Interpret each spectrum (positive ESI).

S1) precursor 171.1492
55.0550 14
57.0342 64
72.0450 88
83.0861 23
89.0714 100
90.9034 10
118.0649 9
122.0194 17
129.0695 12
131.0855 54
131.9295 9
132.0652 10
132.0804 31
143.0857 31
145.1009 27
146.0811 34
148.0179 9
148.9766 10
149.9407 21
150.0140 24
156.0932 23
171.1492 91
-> Ion C9H19N2O+, likely [M+H]+ of C9H18N2O; structure open. (p = 0.83). Retention 8.1 min.
Peak formulas, by exact mass: m/z 55.0550 C4H7+ | m/z 57.0342 C3H5O+ | m/z 72.0450 C3H6NO+ (loss of C6H13N) | m/z 83.0861 C6H11+ (loss of C3H8N2O) | m/z 89.0714 C3H9N2O+ (loss of C6H10) | m/z 171.1492 C9H19N2O+ (precursor)

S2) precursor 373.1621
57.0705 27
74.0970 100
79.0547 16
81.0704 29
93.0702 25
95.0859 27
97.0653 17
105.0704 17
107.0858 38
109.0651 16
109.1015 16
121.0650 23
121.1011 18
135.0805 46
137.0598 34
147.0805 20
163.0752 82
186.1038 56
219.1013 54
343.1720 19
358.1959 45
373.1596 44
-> Best ion formula, uncertain: C19H26NaO6+. (p = 0.65). Retention 8.2 min.
Peak formulas, by exact mass: m/z 57.0705 C4H9+ | m/z 79.0547 C6H7+ | m/z 81.0704 C6H9+ | m/z 93.0702 C7H9+ | m/z 95.0859 C7H11+ | m/z 97.0653 C6H9O+ | m/z 105.0704 C8H9+ | m/z 107.0858 C8H11+ | m/z 109.0651 C7H9O+ | m/z 109.1015 C8H13+ | m/z 121.0650 C8H9O+ | m/z 135.0805 C9H11O+ | m/z 137.0598 C8H9O2+ | m/z 163.0752 C10H11O2+ | m/z 186.1038 C13H14O+• | m/z 219.1013 C13H15O3+ | m/z 373.1596 C19H26NaO6+ (precursor)

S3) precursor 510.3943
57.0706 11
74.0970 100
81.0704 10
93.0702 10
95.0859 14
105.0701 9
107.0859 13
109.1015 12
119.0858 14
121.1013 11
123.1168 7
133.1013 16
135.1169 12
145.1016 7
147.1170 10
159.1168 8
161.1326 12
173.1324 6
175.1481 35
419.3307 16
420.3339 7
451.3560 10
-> Best ion formula, uncertain: C33H52NO3+. (p = 0.79). Retention 8.2 min.
Peak formulas, by exact mass: m/z 57.0706 C4H9+ | m/z 81.0704 C6H9+ | m/z 93.0702 C7H9+ | m/z 95.0859 C7H11+ | m/z 105.0701 C8H9+ | m/z 107.0859 C8H11+ | m/z 109.1015 C8H13+ | m/z 119.0858 C9H11+ | m/z 161.1326 C12H17+ | m/z 175.1481 C13H19+ | m/z 419.3307 C30H43O+ (loss of C3H9NO2)

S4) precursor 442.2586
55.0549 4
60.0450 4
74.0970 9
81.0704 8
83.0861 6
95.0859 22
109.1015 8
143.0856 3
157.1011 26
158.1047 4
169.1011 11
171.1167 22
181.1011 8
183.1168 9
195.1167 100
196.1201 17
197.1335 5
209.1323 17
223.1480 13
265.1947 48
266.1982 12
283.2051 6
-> Best ion formula, uncertain: C26H36NO5+. (p = 0.65). Retention 8.2 min.
Peak formulas, by exact mass: m/z 74.0970 C4H12N+ | m/z 81.0704 C6H9+ | m/z 83.0861 C6H11+ | m/z 95.0859 C7H11+ | m/z 109.1015 C8H13+ | m/z 169.1011 C13H13+ | m/z 181.1011 C14H13+ | m/z 183.1168 C14H15+ | m/z 195.1167 C15H15+ | m/z 197.1335 C15H17+ | m/z 209.1323 C16H17+ | m/z 223.1480 C17H19+ | m/z 265.1947 C20H25+ | m/z 283.2051 C20H27O+

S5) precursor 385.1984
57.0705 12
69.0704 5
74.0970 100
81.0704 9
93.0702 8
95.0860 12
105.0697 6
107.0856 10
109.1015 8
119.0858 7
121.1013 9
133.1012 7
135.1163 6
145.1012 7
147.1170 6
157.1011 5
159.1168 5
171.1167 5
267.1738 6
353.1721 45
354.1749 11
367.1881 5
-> Ion C21H30NaO5+, likely [M+Na]+ of C21H30O5; structure open. Much of the strong signal is not assigned to this ion. Retention 8.2 min.

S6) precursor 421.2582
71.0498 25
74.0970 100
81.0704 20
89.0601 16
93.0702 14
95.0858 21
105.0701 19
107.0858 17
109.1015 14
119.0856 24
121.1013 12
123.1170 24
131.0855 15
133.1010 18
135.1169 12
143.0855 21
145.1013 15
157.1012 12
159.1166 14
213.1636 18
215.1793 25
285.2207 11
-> Best ion formula, uncertain: C24H37O6+. Another ion of the same compound would help confirm this. (p = 0.73). Retention 8.2 min.
Peak formulas, by exact mass: m/z 71.0498 C4H7O+ | m/z 81.0704 C6H9+ | m/z 93.0702 C7H9+ | m/z 95.0858 C7H11+ | m/z 105.0701 C8H9+ | m/z 107.0858 C8H11+ | m/z 109.1015 C8H13+ | m/z 119.0856 C9H11+ | m/z 143.0855 C11H11+ | m/z 213.1636 C16H21+ | m/z 215.1793 C16H23+

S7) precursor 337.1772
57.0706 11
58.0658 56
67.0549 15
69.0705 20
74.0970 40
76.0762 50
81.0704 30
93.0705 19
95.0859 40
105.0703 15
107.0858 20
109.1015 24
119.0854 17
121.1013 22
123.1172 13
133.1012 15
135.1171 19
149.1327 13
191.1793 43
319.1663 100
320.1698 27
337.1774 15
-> Ion C20H26NaO3+, likely [M+Na]+ of C20H26O3; structure open. Another ion of the same compound would help confirm this. (p = 0.78). Retention 8.2 min.
Peak formulas, by exact mass: m/z 57.0706 C4H9+ | m/z 67.0549 C5H7+ | m/z 69.0705 C5H9+ | m/z 81.0704 C6H9+ | m/z 93.0705 C7H9+ | m/z 95.0859 C7H11+ | m/z 105.0703 C8H9+ | m/z 107.0858 C8H11+ | m/z 109.1015 C8H13+ | m/z 119.0854 C9H11+ | m/z 149.1327 C11H17+ | m/z 191.1793 C14H23+ | m/z 337.1774 C20H26NaO3+ (precursor)

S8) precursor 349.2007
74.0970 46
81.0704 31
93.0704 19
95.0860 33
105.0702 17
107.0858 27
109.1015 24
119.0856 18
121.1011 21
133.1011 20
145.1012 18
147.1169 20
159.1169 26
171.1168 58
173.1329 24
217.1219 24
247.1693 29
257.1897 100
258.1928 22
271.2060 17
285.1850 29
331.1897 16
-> Ion C20H29O5+, likely [M+H]+ of C20H28O5; structure open. (p = 0.80). Retention 8.2 min.
Peak formulas, by exact mass: m/z 81.0704 C6H9+ | m/z 93.0704 C7H9+ | m/z 95.0860 C7H11+ | m/z 105.0702 C8H9+ | m/z 107.0858 C8H11+ | m/z 109.1015 C8H13+ | m/z 119.0856 C9H11+ | m/z 217.1219 C14H17O2+ | m/z 247.1693 C16H23O2+ | m/z 257.1897 C18H25O+ (loss of C2H4O4) | m/z 271.2060 C19H27O+ (loss of CH2O4) | m/z 285.1850 C19H25O2+ (loss of CH2O2 + H2O)

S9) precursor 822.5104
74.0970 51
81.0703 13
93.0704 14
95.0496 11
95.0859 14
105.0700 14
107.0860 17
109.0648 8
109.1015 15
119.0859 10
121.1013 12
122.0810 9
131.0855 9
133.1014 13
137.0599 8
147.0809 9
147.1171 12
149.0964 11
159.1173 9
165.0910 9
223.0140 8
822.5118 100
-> Best ion formula, uncertain: C42H69N7NaO8+. Another ion of the same compound would help confirm this. (p = 0.75). Retention 8.2 min.
Peak formulas, by exact mass: m/z 74.0970 C4H12N+ | m/z 81.0703 C6H9+ | m/z 93.0704 C7H9+ | m/z 95.0496 C6H7O+ | m/z 95.0859 C7H11+ | m/z 105.0700 C8H9+ | m/z 107.0860 C8H11+ | m/z 109.0648 C7H9O+ | m/z 109.1015 C8H13+ | m/z 119.0859 C9H11+ | m/z 122.0810 C4H12NO3+ | m/z 137.0599 C8H9O2+ | m/z 149.0964 C10H13O+ | m/z 165.0910 C10H13O2+ | m/z 822.5118 C42H69N7NaO8+ (precursor)

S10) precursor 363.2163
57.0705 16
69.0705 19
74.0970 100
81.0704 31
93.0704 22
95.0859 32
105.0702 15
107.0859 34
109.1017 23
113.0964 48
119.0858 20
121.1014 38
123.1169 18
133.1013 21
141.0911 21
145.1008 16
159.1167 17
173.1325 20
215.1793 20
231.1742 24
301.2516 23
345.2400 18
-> Ion C21H31O5+, likely [M+H]+ of C21H30O5; structure open. (p = 0.91). Retention 8.2 min.
Peak formulas, by exact mass: m/z 57.0705 C4H9+ | m/z 69.0705 C5H9+ | m/z 81.0704 C6H9+ | m/z 93.0704 C7H9+ | m/z 95.0859 C7H11+ | m/z 105.0702 C8H9+ | m/z 107.0859 C8H11+ | m/z 109.1017 C8H13+ | m/z 113.0964 C7H13O+ | m/z 119.0858 C9H11+ | m/z 141.0911 C8H13O2+ | m/z 215.1793 C16H23+ | m/z 231.1742 C16H23O+

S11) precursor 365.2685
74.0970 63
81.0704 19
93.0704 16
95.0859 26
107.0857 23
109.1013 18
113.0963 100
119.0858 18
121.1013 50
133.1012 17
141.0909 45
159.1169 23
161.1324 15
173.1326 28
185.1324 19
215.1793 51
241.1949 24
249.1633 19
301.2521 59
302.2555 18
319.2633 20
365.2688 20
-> Ion C22H37O4+, likely [M+H]+ of C22H36O4; structure open. (p = 0.88). Retention 8.3 min.
Peak formulas, by exact mass: m/z 81.0704 C6H9+ | m/z 93.0704 C7H9+ | m/z 95.0859 C7H11+ | m/z 107.0857 C8H11+ | m/z 109.1013 C8H13+ | m/z 113.0963 C7H13O+ | m/z 119.0858 C9H11+ | m/z 141.0909 C8H13O2+ | m/z 161.1324 C12H17+ | m/z 185.1324 C14H17+ | m/z 215.1793 C16H23+ | m/z 249.1633 C19H21+ | m/z 301.2521 C21H33O+ (loss of CH2O2 + H2O) | m/z 319.2633 C21H35O2+ (loss of CH2O2) | m/z 365.2688 C22H37O4+ (precursor)

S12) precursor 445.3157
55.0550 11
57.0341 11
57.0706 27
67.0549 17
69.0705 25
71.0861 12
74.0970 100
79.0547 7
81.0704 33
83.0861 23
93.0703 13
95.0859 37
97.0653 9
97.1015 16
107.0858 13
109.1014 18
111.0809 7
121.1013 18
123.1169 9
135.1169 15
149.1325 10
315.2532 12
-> Best ion formula, uncertain: C24H45O7+. (p = 0.61). Retention 8.3 min.
Peak formulas, by exact mass: m/z 55.0550 C4H7+ | m/z 57.0341 C3H5O+ | m/z 57.0706 C4H9+ | m/z 67.0549 C5H7+ | m/z 69.0705 C5H9+ | m/z 71.0861 C5H11+ | m/z 79.0547 C6H7+ | m/z 81.0704 C6H9+ | m/z 83.0861 C6H11+ | m/z 93.0703 C7H9+ | m/z 95.0859 C7H11+ | m/z 97.0653 C6H9O+ | m/z 97.1015 C7H13+ | m/z 107.0858 C8H11+ | m/z 109.1014 C8H13+ | m/z 111.0809 C7H11O+ | m/z 149.1325 C11H17+ | m/z 315.2532 C18H35O4+

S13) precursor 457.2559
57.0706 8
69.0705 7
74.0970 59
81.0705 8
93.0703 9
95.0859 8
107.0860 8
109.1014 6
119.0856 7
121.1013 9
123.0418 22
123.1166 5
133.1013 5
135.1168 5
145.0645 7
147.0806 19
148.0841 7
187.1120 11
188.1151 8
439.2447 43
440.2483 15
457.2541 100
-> Best ion formula, uncertain: C25H38NaO6+. This scan alone may not settle the call. Retention 8.3 min.

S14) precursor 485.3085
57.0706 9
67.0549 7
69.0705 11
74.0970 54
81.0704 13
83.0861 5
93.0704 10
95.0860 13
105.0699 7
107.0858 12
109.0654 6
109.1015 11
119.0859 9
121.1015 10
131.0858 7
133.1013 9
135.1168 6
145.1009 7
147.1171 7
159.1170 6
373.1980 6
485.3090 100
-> Best ion formula, uncertain: C26H45O8+. (p = 0.81). Retention 8.3 min.
Peak formulas, by exact mass: m/z 57.0706 C4H9+ | m/z 67.0549 C5H7+ | m/z 69.0705 C5H9+ | m/z 81.0704 C6H9+ | m/z 83.0861 C6H11+ | m/z 93.0704 C7H9+ | m/z 95.0860 C7H11+ | m/z 105.0699 C8H9+ | m/z 107.0858 C8H11+ | m/z 109.0654 C7H9O+ | m/z 109.1015 C8H13+ | m/z 119.0859 C9H11+ | m/z 485.3090 C26H45O8+ (precursor)

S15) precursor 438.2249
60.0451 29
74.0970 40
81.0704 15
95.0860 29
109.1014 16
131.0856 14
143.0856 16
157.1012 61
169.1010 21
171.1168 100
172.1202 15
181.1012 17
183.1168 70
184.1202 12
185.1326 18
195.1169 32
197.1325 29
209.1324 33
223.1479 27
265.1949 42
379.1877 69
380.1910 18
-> Best ion formula, uncertain: C24H33NNaO5+. Another ion of the same compound would help confirm this. (p = 0.85). Retention 8.3 min.
Peak formulas, by exact mass: m/z 60.0451 C2H6NO+ | m/z 74.0970 C4H12N+ | m/z 81.0704 C6H9+ | m/z 95.0860 C7H11+ | m/z 109.1014 C8H13+ | m/z 143.0856 C11H11+ | m/z 169.1010 C13H13+ | m/z 181.1012 C14H13+ | m/z 183.1168 C14H15+ | m/z 185.1326 C14H17+ | m/z 195.1169 C15H15+ | m/z 197.1325 C15H17+ | m/z 209.1324 C16H17+ | m/z 223.1479 C17H19+ | m/z 265.1949 C20H25+ | m/z 379.1877 C22H28NaO4+ (loss of C2H5NO)

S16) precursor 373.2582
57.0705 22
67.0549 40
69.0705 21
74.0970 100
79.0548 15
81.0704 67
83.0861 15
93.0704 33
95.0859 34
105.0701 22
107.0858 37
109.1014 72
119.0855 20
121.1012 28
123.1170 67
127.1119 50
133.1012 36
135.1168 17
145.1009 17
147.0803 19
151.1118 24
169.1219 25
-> Ion C20H37O6+, likely [M+H]+ of C20H36O6; structure open. (p = 0.74). Retention 8.3 min.
Peak formulas, by exact mass: m/z 57.0705 C4H9+ | m/z 67.0549 C5H7+ | m/z 69.0705 C5H9+ | m/z 79.0548 C6H7+ | m/z 81.0704 C6H9+ | m/z 83.0861 C6H11+ | m/z 93.0704 C7H9+ | m/z 95.0859 C7H11+ | m/z 105.0701 C8H9+ | m/z 107.0858 C8H11+ | m/z 109.1014 C8H13+ | m/z 119.0855 C9H11+ | m/z 127.1119 C8H15O+ | m/z 151.1118 C10H15O+ | m/z 169.1219 C10H17O2+
Candidates for C20H36O6 [M+H]+, with the chance of each: verbalactone, CCCCCC1CC(O)CC(=O)OC(CCCCC)CC(O)CC(=O)O1, p=0.20 | CCC1OC(=O)CC(O)C(C)C(O)C(C)CC(C)C(=O)C(C)C(O)C1C, p=0.04 | other, p=0.76

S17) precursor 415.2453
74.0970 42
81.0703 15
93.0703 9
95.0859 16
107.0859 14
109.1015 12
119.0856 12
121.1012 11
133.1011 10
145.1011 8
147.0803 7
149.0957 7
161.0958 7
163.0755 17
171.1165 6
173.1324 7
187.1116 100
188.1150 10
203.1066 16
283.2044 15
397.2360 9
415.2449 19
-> Precursor loses C5H8O4 to 283.2044. By mass alone: 119.0856 C9H11+, 109.1015 C8H13+, 107.0859 C8H11+, 95.0859 C7H11+, 93.0703 C7H9+, 81.0703 C6H9+, 74.0970 C4H12N+. Retention 8.3 min.

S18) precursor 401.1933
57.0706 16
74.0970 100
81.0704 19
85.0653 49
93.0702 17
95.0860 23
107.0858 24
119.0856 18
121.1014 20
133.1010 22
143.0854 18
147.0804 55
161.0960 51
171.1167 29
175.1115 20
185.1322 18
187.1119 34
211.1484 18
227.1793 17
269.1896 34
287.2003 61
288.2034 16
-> Best ion formula, uncertain: C21H30NaO6+. (p = 0.72). Retention 8.3 min.
Peak formulas, by exact mass: m/z 57.0706 C4H9+ | m/z 81.0704 C6H9+ | m/z 85.0653 C5H9O+ | m/z 93.0702 C7H9+ | m/z 95.0860 C7H11+ | m/z 107.0858 C8H11+ | m/z 119.0856 C9H11+ | m/z 143.0854 C11H11+ | m/z 161.0960 C11H13O+ | m/z 175.1115 C12H15O+ | m/z 185.1322 C14H17+ | m/z 187.1119 C13H15O+ | m/z 211.1484 C16H19+ | m/z 227.1793 C17H23+ | m/z 269.1896 C19H25O+ | m/z 287.2003 C19H27O2+

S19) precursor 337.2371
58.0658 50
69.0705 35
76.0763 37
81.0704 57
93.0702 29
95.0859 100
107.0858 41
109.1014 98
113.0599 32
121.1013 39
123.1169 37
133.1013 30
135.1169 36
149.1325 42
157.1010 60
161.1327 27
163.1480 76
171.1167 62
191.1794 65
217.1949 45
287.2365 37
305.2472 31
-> Ion C20H33O4+, likely [M+H]+ of C20H32O4; structure open. (p = 0.84). Retention 8.3 min.
Peak formulas, by exact mass: m/z 69.0705 C5H9+ | m/z 81.0704 C6H9+ | m/z 93.0702 C7H9+ | m/z 95.0859 C7H11+ | m/z 107.0858 C8H11+ | m/z 109.1014 C8H13+ | m/z 113.0599 C6H9O2+ | m/z 149.1325 C11H17+ | m/z 161.1327 C12H17+ | m/z 163.1480 C12H19+ | m/z 191.1794 C14H23+ | m/z 217.1949 C16H25+

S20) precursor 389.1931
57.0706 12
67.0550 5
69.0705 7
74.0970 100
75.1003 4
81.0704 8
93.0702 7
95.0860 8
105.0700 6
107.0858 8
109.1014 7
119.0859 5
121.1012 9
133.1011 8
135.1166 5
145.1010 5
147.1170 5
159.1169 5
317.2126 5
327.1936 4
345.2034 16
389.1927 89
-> Ion C20H30NaO6+, likely [M+Na]+ of C20H30O6; structure open. Retention 8.3 min.

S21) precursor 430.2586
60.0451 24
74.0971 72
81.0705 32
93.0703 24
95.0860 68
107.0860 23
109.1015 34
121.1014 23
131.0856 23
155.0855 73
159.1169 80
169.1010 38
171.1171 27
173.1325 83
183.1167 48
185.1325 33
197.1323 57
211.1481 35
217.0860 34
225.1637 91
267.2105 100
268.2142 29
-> Best ion formula, uncertain: C25H36NO5+. (p = 0.79). Retention 8.4 min.
Peak formulas, by exact mass: m/z 60.0451 C2H6NO+ | m/z 74.0971 C4H12N+ | m/z 81.0705 C6H9+ | m/z 93.0703 C7H9+ | m/z 95.0860 C7H11+ | m/z 107.0860 C8H11+ | m/z 109.1015 C8H13+ | m/z 155.0855 C12H11+ | m/z 169.1010 C13H13+ | m/z 183.1167 C14H15+ | m/z 185.1325 C14H17+ | m/z 197.1323 C15H17+ | m/z 211.1481 C16H19+ | m/z 217.0860 C13H13O3+ | m/z 225.1637 C17H21+ | m/z 267.2105 C20H27+

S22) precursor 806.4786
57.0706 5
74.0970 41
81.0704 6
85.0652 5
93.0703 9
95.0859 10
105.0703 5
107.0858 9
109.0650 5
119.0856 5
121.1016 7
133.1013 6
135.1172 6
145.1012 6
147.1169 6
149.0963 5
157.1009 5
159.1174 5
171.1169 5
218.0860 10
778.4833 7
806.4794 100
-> By mass alone: 149.0963 C10H13O+, 119.0856 C9H11+, 109.0650 C7H9O+, 107.0858 C8H11+, 105.0703 C8H9+, 95.0859 C7H11+, 93.0703 C7H9+, 85.0652 C5H9O+, 81.0704 C6H9+, 74.0970 C4H12N+. Retention 8.4 min.

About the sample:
Source given for the study: environmental samples
MS platform: Q Exactive HF
Study design: Non-targeted LC-MS/MS profiling of the soil metabolome from a forest, sampled. The runs are soil samples with blanks and pooled QC; no treatment groups are defined.
Preparation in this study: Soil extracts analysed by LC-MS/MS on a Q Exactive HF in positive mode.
Method: positive mode LC-MS/MS, Q Exactive HF
Setting: forest
Material: forest soil
Title: Tuebingen Forest Soil Meta-Metabolome
Accession: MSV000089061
